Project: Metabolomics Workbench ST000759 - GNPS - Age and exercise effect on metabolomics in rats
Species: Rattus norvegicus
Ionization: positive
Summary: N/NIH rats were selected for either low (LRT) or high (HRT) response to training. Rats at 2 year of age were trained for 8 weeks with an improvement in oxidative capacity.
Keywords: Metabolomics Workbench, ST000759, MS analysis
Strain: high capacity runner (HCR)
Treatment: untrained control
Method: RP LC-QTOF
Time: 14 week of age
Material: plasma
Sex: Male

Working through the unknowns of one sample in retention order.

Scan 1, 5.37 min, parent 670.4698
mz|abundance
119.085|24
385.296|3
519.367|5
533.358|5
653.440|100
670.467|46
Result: C40H64NO7+; most likely C40H60O7 as [M+NH4]+. No structure assigned. (p = 0.79).
Assigned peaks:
- 119.085 = C9H11+
- 519.367 = C31H51O6+
- 653.440 = C40H61O7+ loss of NH3
- 670.467 = C40H64NO7+ (precursor)
Ranked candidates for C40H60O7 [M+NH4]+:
- CCCCCCCCCCCCCCCCCC(=O)OCC(O)C1OC(c2ccc(C)cc2)OC2COC(c3ccc(C)cc3)OC21, p=30%
- CCCCCCCCCCCCCCCCCC(=O)OCC(O)C1OC(c2ccc(C)c(C)c2)OC2COC(c3ccccc3)OC21 (in silico), p=3%
- CCCCCCCCCCCCCCCC(=O)OCC(O)C1OC(c2ccc(CC)cc2)OC2COC(c3ccc(CC)cc3)OC21 (in silico), p=3%
- none of these, p=64%

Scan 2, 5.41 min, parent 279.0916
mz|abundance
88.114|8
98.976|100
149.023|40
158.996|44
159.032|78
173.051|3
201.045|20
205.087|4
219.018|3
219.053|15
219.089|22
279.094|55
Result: Likely metal adduct ion. (p = 0.56)

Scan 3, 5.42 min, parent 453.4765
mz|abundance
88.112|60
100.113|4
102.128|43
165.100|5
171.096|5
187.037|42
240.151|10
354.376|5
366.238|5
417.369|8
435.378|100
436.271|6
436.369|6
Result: By mass alone: 102.128 C6H16N+, 88.112 C5H14N+.

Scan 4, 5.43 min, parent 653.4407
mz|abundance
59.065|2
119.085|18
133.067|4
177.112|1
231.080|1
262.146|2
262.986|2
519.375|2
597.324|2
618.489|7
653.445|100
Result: Ion formula probably C40H61O7+. This ion alone may not settle the call. (p = 0.83).
Assigned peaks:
- 119.085 = C9H11+
- 231.080 = C17H11O+
- 653.445 = C40H61O7+ (precursor)

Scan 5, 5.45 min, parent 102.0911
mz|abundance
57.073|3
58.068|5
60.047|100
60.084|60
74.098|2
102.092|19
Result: Ion formula probably C5H12NO+.

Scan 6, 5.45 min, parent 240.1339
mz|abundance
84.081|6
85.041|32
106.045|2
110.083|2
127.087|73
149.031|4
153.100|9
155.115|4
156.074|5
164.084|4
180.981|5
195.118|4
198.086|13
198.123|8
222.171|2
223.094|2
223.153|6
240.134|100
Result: Precursor loses C2H2O to 198.123, C3H6 to 198.086. By mass alone: 84.081 C5H10N+.

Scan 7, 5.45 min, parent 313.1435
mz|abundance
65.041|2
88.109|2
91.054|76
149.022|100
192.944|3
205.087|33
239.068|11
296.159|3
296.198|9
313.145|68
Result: Likely Benzyl butyl phthalate, CCCCOC(=O)c1ccccc1C(=O)OCc1ccccc1 or a close isomer (C19H20O4, [M+H]+). (p = 0.81).
Assigned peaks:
- 91.054 = C7H7+
- 149.022 = C8H5O3+
- 205.087 = C12H13O3+
- 313.145 = C19H21O4+ (precursor)
Ranked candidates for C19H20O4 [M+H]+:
- Benzyl butyl phthalate, CCCCOC(=O)c1ccccc1C(=O)OCc1ccccc1, p=45%
- none of these, p=55%

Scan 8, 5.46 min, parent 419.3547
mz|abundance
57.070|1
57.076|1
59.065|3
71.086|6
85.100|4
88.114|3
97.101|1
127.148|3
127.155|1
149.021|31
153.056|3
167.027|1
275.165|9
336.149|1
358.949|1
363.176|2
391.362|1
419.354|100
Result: Ion formula probably C27H47O3+. This scan alone may not settle the call.

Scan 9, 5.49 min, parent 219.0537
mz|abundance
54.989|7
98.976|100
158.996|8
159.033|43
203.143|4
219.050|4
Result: Likely metal adduct ion. (p = 0.60)

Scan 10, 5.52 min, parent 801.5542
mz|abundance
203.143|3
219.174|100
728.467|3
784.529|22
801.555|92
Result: [M+NH4]+ of C48H69N3O6; best candidate, uncertain: Irganox 3114, CC(C)(C)c1cc(Cn2c(=O)n(Cc3cc(C(C)(C)C)c(O)c(C(C)(C)C)c3)c(=O)n(Cc3cc(C(C)(C)C)c(O)c(C(C)(C)C)c3)c2=O)cc(C(C)(C)C)c1O. Class: Benzene and substituted derivatives. (p = 0.65).
Assigned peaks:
- 219.174 = C15H23O+
- 784.529 = C48H70N3O6+ loss of NH3
- 801.555 = C48H73N4O6+ (precursor)
Ranked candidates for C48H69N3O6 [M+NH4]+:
- Irganox 3114, CC(C)(C)c1cc(Cn2c(=O)n(Cc3cc(C(C)(C)C)c(O)c(C(C)(C)C)c3)c(=O)n(Cc3cc(C(C)(C)C)c(O)c(C(C)(C)C)c3)c2=O)cc(C(C)(C)C)c1O, p=65%
- none of these, p=35%

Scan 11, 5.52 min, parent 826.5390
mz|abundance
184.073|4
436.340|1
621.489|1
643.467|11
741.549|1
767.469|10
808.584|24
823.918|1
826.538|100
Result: Ion formula C46H78NNaO8P+; adduct and structure open. (p = 0.99).
Assigned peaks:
- 767.469 = C43H69NaO8P+ loss of C3H9N
- 826.538 = C46H78NNaO8P+ (precursor)

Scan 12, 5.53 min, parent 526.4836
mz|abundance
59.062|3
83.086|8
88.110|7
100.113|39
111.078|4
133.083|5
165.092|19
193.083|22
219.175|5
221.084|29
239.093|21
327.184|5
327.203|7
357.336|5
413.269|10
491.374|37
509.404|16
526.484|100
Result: By mass alone: 100.113 C6H14N+, 83.086 C6H11+.

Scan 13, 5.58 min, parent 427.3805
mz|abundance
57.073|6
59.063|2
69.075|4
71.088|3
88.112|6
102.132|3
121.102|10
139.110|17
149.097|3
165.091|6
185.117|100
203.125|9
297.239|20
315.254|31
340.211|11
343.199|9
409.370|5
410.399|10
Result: Candidate ion formulas, none certain: C26H51O4+ (43% of fragment height). Top candidate: [M+H]+ of C26H50O4. If C26H51O4+: fragment formulas: 409.370 C26H49O3+, 315.254 C18H35O4+, 185.117 C10H17O3+, 165.091 C10H13O2+, 121.102 C9H13+.

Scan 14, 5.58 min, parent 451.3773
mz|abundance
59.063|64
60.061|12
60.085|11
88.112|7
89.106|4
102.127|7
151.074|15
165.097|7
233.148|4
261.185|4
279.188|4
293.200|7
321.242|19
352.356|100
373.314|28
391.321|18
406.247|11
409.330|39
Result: Precursor loses C3H6 to 409.330. By mass alone: 102.127 C6H16N+, 88.112 C5H14N+.

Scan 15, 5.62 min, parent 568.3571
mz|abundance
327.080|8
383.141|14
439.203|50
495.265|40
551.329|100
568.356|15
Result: C34H51NO4P+; most likely C34H47O4P as [M+NH4]+. No structure assigned. (p = 0.90).
Assigned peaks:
- 327.080 = C18H16O4P+
- 383.141 = C22H24O4P+
- 439.203 = C26H32O4P+
- 495.265 = C30H40O4P+ loss of C4H11N
- 551.329 = C34H48O4P+ loss of NH3
- 568.356 = C34H51NO4P+ (precursor)
Ranked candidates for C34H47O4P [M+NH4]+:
- bis(2,4-ditert-butylphenyl) phenyl phosphate, CC(C)(C)c1ccc(OP(=O)(Oc2ccccc2)Oc2ccc(C(C)(C)C)cc2C(C)(C)C)c(C(C)(C)C)c1, p=22%
- CC(C)(C)c1ccc(OP(=O)(Oc2ccc(C(C)(C)C)cc2)Oc2ccc(C(C)(C)C)cc2C(C)(C)C)cc1 (in silico), p=12%
- none of these, p=66%
